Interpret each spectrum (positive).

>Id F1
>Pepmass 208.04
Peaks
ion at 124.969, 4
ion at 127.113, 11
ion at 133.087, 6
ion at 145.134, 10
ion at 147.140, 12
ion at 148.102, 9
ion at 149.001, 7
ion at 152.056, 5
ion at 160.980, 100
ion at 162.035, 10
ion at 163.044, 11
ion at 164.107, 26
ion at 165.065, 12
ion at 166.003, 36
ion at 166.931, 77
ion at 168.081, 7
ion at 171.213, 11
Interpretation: Likely inorganic or metal-containing ion. A better scan would help confirm this. (p = 0.74). Eluted at 9.8 min.

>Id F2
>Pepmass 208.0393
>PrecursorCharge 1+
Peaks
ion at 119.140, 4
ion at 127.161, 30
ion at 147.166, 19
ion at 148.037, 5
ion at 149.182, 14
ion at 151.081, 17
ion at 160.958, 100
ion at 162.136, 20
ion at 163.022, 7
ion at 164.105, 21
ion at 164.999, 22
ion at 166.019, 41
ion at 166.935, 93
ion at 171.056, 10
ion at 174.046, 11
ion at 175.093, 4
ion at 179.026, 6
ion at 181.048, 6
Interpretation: Likely inorganic or metal-containing ion. A better scan would help confirm this. (p = 0.73). Eluted at 9.8 min.

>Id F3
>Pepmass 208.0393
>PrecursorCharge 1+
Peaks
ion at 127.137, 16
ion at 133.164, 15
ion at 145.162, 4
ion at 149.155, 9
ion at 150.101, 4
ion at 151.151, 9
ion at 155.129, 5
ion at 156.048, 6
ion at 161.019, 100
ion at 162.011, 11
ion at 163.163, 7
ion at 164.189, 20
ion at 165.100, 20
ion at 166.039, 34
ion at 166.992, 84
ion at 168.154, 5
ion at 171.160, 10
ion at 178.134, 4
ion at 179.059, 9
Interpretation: Likely inorganic or metal-containing ion. A better scan would help confirm this. (p = 0.75). Eluted at 9.8 min.

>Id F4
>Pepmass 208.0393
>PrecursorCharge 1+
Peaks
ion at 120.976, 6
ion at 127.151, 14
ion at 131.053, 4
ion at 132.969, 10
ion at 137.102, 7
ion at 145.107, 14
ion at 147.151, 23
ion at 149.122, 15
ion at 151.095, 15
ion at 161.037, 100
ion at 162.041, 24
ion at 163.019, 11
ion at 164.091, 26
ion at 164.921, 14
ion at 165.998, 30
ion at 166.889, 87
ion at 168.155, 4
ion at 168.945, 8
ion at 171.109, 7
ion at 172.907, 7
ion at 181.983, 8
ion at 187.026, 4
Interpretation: Likely inorganic or metal-containing ion. A better scan would help confirm this. (p = 0.73). Eluted at 9.8 min.

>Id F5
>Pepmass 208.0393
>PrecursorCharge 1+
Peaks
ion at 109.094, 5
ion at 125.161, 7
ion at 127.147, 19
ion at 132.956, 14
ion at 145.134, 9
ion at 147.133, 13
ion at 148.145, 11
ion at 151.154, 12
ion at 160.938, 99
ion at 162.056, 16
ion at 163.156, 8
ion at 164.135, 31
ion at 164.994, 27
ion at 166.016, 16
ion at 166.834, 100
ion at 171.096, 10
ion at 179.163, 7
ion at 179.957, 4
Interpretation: Likely inorganic or metal-containing ion. A better scan would help confirm this. (p = 0.74). Eluted at 9.8 min.

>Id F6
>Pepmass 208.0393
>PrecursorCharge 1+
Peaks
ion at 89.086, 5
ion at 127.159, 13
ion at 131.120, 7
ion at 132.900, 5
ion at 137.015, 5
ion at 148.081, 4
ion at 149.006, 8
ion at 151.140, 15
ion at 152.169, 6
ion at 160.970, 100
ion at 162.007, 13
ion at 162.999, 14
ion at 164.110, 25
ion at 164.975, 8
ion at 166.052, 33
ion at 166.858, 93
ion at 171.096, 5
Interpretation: Likely inorganic or metal-containing ion. A better scan would help confirm this. (p = 0.77). Eluted at 9.9 min.

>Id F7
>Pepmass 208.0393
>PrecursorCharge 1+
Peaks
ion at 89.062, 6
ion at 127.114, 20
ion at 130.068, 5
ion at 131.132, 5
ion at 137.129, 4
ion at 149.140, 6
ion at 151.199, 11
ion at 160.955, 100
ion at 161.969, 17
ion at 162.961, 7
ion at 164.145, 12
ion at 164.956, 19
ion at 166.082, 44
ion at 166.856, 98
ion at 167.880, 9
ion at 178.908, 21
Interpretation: Likely inorganic or metal-containing ion. A better scan would help confirm this. (p = 0.77). Eluted at 10.0 min.

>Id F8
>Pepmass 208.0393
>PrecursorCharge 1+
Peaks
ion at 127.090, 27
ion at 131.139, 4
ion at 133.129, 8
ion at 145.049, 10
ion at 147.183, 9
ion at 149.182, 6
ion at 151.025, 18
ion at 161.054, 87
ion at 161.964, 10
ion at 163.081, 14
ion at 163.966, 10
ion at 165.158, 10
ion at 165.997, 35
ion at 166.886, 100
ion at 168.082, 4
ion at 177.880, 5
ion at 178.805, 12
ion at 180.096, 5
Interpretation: Likely inorganic or metal-containing ion. A better scan would help confirm this. (p = 0.78). Eluted at 10.0 min.

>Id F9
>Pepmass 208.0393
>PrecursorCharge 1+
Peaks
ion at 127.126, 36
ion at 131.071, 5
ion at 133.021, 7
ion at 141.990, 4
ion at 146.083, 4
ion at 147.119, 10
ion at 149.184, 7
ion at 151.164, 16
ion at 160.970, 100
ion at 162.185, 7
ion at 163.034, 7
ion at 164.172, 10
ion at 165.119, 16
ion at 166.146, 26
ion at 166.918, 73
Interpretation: Likely inorganic or metal-containing ion. A better scan would help confirm this. (p = 0.77). Eluted at 10.0 min.

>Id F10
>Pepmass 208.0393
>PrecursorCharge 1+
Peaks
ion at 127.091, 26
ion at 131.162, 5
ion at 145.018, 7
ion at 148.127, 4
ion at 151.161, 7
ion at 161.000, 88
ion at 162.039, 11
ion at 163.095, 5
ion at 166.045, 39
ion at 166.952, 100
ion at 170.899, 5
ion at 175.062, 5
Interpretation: Likely inorganic or metal-containing ion. A better scan would help confirm this. (p = 0.78). Eluted at 10.0 min.

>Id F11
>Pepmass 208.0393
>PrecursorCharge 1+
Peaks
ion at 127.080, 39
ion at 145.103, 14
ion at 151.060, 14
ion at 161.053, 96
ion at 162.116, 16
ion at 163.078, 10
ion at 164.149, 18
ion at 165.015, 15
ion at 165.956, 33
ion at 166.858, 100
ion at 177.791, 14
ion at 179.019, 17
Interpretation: Likely inorganic or metal-containing ion. A better scan would help confirm this. (p = 0.74). Eluted at 10.0 min.

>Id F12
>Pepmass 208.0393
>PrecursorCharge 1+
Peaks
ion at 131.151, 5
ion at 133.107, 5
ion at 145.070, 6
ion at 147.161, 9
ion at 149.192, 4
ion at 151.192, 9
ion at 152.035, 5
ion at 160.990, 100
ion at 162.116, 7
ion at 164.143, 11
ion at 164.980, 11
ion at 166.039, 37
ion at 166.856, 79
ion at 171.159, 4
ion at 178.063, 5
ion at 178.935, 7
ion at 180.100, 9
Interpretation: Likely inorganic or metal-containing ion. A better scan would help confirm this. (p = 0.78). Eluted at 10.1 min.

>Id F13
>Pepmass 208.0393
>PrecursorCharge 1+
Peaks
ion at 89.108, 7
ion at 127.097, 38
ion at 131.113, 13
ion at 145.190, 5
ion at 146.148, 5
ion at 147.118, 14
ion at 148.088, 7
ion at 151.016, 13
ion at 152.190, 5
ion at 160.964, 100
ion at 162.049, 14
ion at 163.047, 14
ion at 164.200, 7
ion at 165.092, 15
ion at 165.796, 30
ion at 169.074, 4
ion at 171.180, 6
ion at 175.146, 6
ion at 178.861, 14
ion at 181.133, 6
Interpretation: Likely inorganic or metal-containing ion. A better scan would help confirm this. (p = 0.78). Eluted at 10.1 min.

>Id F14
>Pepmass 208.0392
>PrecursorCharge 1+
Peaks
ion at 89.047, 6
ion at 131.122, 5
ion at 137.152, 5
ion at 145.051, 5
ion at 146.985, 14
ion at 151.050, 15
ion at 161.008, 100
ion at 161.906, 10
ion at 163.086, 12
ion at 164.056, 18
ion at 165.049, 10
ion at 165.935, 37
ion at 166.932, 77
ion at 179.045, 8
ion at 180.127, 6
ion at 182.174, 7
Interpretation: Likely inorganic or metal-containing ion. A better scan would help confirm this. (p = 0.78). Eluted at 10.1 min.

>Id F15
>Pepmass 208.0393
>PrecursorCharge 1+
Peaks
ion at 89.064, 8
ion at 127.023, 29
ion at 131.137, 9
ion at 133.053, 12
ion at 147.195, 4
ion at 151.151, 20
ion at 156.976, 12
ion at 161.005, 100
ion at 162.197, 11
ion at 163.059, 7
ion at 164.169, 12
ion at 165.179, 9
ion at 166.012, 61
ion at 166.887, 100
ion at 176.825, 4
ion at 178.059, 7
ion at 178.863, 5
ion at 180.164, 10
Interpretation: Likely inorganic or metal-containing ion. A better scan would help confirm this. (p = 0.78). Eluted at 10.1 min.

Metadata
Source: Thalassiosira pseudonana
Mass spectrometer: Thermo Scientific LTQ FT Ultra
Study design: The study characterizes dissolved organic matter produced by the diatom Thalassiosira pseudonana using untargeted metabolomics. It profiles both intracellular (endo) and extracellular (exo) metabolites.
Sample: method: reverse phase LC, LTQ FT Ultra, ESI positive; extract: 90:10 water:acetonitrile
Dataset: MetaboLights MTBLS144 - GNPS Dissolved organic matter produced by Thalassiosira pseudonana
